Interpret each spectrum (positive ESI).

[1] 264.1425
picco 81.0682: 90 [C6H9+]
picco 86.0946: 131 [C5H12N+]
picco 98.0965: 66
picco 99.0442: 95
picco 109.0655: 124
picco 121.0989: 87
picco 123.0783: 281
picco 128.1047: 132
picco 131.0576: 153
picco 150.0761: 151
picco 152.0574: 120
picco 154.0492: 76
picco 166.0731: 105
picco 169.0848: 66 [C9H13O3+ (C2H9NO3 lost)]
picco 182.1161: 267 [C10H16NO2+ (CH6O4 lost)]
picco 190.0761: 79
picco 200.1269: 999 [C10H18NO3+ (CH2O2 + H2O lost)]
picco 201.1304: 204
picco 210.1117: 72
picco 218.1359: 106 [C10H20NO4+ (CH2O2 lost)]
picco 228.1237: 289
picco 246.1328: 110
ID: The ion is C11H22NO6+. A better scan would help confirm this. RT 0.4 min.

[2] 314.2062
picco 93.0422: 43
picco 95.0585: 76 [C5H7N2+]
picco 110.0699: 999 [C5H8N3+]
picco 111.0727: 55
picco 112.0840: 53
picco 119.0835: 57 [C9H11+]
picco 123.0761: 71
picco 141.1271: 43
picco 156.0756: 300 [C6H10N3O2+]
picco 268.1992: 512 [C14H26N3O2+ (CH2O2 lost)]
picco 269.1883: 67
picco 269.2076: 89
picco 270.2184: 42
picco 314.2062: 339 [C15H28N3O4+ precursor]
ID: Ion formula probably C15H28N3O4+. This spectrum alone may not be enough to confirm it. RT 1.2 min.
Possible structures for C15H27N3O4 [M+H]+ (probability): CCCCCC(O)C(CCO)n1cnc(CC(N)C(=O)O)c1 (in silico): 11% | something else: 89%

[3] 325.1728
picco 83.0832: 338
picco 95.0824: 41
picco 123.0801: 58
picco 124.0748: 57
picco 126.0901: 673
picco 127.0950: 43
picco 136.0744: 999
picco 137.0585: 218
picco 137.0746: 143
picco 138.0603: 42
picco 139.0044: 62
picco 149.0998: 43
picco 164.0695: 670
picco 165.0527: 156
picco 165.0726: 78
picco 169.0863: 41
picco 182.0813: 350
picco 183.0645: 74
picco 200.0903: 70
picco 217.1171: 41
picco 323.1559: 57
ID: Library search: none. No confident formula. Low-mass fragments fit 136.0744 C8H10NO+, 126.0901 C7H12NO+, 124.0748 C7H10NO+. RT 3.7 min.

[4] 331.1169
picco 68.9955: 43 [C3HO2+]
picco 97.0626: 45
picco 109.0640: 41 [C7H9O+]
picco 115.0751: 42 [C6H11O2+]
picco 119.0495: 46
picco 121.0634: 112 [C8H9O+]
picco 123.0425: 459
picco 123.0794: 104
picco 137.0570: 41
picco 149.0583: 999 [C9H9O2+]
picco 150.0628: 131
picco 161.0590: 439 [C10H9O2+]
picco 162.0592: 57
picco 165.0532: 133 [C9H9O3+]
picco 183.0597: 58
picco 243.0558: 41
picco 268.1047: 61
picco 280.0721: 77
picco 295.0975: 48
picco 311.2311: 59
ID: C18H19O6+; most likely C18H18O6 as [M+H]+. No structure assigned. A better scan would help confirm this. RT 3.7 min.

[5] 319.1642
picco 108.0791: 528 [C7H10N+]
picco 124.0743: 136 [C7H10NO+]
picco 136.0741: 367 [C8H10NO+]
picco 138.0883: 93
picco 150.0899: 105 [C9H12NO+]
picco 152.0696: 243 [C8H10NO2+]
picco 164.0688: 110 [C9H10NO2+]
picco 188.0685: 97 [C11H10NO2+]
picco 194.0821: 126
picco 196.0961: 999
picco 197.0993: 91
picco 202.1231: 85
picco 231.1102: 145 [C13H15N2O2+ (C4H8O2 lost)]
picco 241.1346: 125
picco 242.1375: 137 [C12H20NO4+ (C5H3N lost)]
picco 246.1352: 609 [C14H18N2O2+•]
picco 247.1411: 342 [C14H19N2O2+ (C3H4O2 lost)]
picco 257.1640: 649
picco 258.1660: 88
picco 283.1454: 108
picco 301.1528: 324 [C17H21N2O3+ (H2O lost)]
picco 319.1627: 86 [C17H23N2O4+ precursor]
ID: C17H23N2O4+; most likely C17H22N2O4 as [M+H]+. No structure assigned. RT 3.9 min.

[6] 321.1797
picco 95.0816: 51
picco 97.0620: 49
picco 108.0791: 495 [C7H10N+]
picco 109.0819: 55
picco 123.0772: 58
picco 136.0735: 208 [C8H10NO+]
picco 178.0856: 44 [C10H12NO2+]
picco 180.1009: 92 [C10H14NO2+]
picco 196.0957: 999 [C10H14NO3+]
picco 197.0974: 142
picco 212.1021: 51
picco 228.0891: 45
picco 231.1113: 53 [C13H15N2O2+ (C4H10O2 lost)]
picco 243.1108: 99 [C14H15N2O2+ (C3H10O2 lost)]
picco 246.1360: 80
picco 257.1267: 76 [C15H17N2O2+ (C2H8O2 lost)]
picco 257.1625: 61 [C16H21N2O+ (CH2O2 + H2O lost)]
picco 258.1134: 95
picco 261.1586: 48
picco 276.1962: 53
picco 285.1239: 162
picco 304.1882: 104
ID: Ion formula probably C17H25N2O4+. A better scan would help confirm this. RT 4.0 min.

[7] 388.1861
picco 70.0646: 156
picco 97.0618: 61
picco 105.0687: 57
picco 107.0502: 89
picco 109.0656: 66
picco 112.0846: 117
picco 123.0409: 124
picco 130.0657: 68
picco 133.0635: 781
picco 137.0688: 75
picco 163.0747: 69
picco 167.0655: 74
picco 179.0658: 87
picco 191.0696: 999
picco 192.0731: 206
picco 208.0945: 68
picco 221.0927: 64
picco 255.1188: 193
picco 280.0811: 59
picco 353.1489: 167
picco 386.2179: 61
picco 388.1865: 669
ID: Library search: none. No confident formula. Low-mass fragments fit 105.0687 C8H9+, 70.0646 C4H8N+. RT 4.1 min.

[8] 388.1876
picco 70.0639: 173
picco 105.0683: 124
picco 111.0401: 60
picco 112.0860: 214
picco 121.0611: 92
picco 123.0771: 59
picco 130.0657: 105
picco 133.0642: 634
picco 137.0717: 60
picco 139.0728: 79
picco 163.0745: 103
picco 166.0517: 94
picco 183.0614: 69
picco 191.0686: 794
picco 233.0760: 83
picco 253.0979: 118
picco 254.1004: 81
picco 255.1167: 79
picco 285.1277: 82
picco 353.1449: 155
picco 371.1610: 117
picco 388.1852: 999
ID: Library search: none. No confident formula. Low-mass fragments fit 105.0683 C8H9+, 70.0639 C4H8N+. RT 4.1 min.

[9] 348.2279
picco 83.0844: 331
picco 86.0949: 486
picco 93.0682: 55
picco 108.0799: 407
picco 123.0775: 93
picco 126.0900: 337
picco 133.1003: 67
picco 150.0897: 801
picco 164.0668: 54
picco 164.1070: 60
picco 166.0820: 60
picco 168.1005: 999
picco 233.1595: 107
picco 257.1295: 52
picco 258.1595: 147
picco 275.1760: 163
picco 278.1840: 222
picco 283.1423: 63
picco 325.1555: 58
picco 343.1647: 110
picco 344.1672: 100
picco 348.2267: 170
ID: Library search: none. Ranked ion formulas (unconfirmed): C19H30N3O3+ (70% of fragment height); C17H35NO4P+ (75% of fragment height). Low-mass fragments fit 133.1003 C10H13+, 126.0900 C7H12NO+, 108.0799 C7H10N+, 93.0682 C7H9+, 86.0949 C5H12N+, 83.0844 C6H11+. RT 4.4 min.

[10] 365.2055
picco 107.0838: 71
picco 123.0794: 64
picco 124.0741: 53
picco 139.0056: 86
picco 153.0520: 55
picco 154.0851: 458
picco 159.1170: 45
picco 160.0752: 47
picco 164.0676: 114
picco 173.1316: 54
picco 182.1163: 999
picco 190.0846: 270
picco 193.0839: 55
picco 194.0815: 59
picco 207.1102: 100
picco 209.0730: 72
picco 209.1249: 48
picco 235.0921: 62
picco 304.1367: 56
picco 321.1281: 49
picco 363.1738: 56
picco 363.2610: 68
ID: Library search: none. Ranked ion formulas (unconfirmed): C19H29N2O5+ (64% of fragment height). Low-mass fragments fit 173.1316 C13H17+, 154.0851 C8H12NO2+, 107.0838 C8H11+. RT 4.4 min.

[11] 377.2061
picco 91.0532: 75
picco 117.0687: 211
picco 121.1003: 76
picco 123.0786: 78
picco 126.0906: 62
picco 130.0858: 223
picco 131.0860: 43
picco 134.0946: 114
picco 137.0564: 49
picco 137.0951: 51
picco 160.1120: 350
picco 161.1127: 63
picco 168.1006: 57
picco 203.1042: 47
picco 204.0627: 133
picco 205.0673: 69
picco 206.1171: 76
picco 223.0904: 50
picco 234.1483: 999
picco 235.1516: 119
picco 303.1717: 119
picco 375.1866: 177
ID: Enalapril, CCOC(=O)C(CCc1ccccc1)NC(C)C(=O)N1CCCC1C(=O)O or a close isomer (C20H28N2O5, [M+H]+). RT 4.4 min.

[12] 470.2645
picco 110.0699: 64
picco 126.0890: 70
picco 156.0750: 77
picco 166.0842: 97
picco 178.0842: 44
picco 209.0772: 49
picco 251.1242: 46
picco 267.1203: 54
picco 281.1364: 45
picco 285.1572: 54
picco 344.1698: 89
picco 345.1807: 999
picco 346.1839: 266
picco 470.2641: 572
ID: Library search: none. Ranked ion formulas (unconfirmed): C26H36N3O5+ (92% of fragment height). Low-mass fragments fit 156.0750 C6H10N3O2+, 110.0699 C5H8N3+. RT 4.5 min.

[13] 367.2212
picco 92.0476: 48
picco 95.0838: 51 [C7H11+]
picco 99.0790: 48 [C6H11O+]
picco 110.0580: 146
picco 110.0948: 52 [C7H12N+]
picco 122.0599: 45
picco 124.0767: 51
picco 126.0897: 216 [C7H12NO+]
picco 138.0896: 300 [C8H12NO+]
picco 140.1058: 57 [C8H14NO+]
picco 152.0686: 52 [C8H10NO2+]
picco 154.1213: 93 [C9H16NO+]
picco 156.1007: 248 [C8H14NO2+]
picco 164.0683: 125 [C9H10NO2+]
picco 181.0824: 57
picco 182.0794: 81 [C9H12NO3+]
picco 184.0409: 55
picco 184.0934: 69
picco 184.1315: 999 [C10H18NO2+]
picco 185.1370: 115
picco 196.0952: 118 [C10H14NO3+]
picco 209.0787: 96
ID: C19H31N2O5+; most likely C19H30N2O5 as [M+H]+. No structure assigned. A better scan would help confirm this. RT 4.5 min.

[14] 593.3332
picco 343.1647: 605
picco 344.1720: 999 [C22H22N3O+]
picco 345.1754: 221
picco 468.2492: 190 [C31H34NO3+]
picco 469.2549: 169 [C28H37O6+]
picco 470.2585: 43
picco 593.3327: 318 [C33H45N4O6+ precursor]
ID: C33H45N4O6+; most likely C33H44N4O6 as [M+H]+. No structure assigned. Class: Tetrapyrroles and derivatives. RT 4.6 min.
Possible structures for C33H44N4O6 [M+H]+ (probability): CCC1=C(C)C(Cc2[nH]c(C=C3N=C(CC4NC(=O)C(C)C4CC)C(C)=C3CCC(=O)O)c(CCC(=O)O)c2C)NC1=O (in silico): 16% | something else: 84%

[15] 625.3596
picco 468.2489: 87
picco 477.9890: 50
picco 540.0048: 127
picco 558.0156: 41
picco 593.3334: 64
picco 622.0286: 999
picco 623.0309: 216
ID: The ion is C34H49N4O7+. A better scan would help confirm this. Much of the strong signal is not assigned to this ion. RT 4.6 min.

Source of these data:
Source given for the study: Homo sapiens
Instrument: maXis
Study design: A foodomics reference dataset profiling metabolites of many foods, beverages, feces and plasma by untargeted LC-MS/MS. Each run is a different food item, so there is no designed comparison between conditions.
Preparation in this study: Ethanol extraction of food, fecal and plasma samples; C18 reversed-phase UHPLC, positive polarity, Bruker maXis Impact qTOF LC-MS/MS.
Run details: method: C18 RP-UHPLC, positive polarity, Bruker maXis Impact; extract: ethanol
Project: CIAO C18-LC-MS/MS Positive Polarity
Accession: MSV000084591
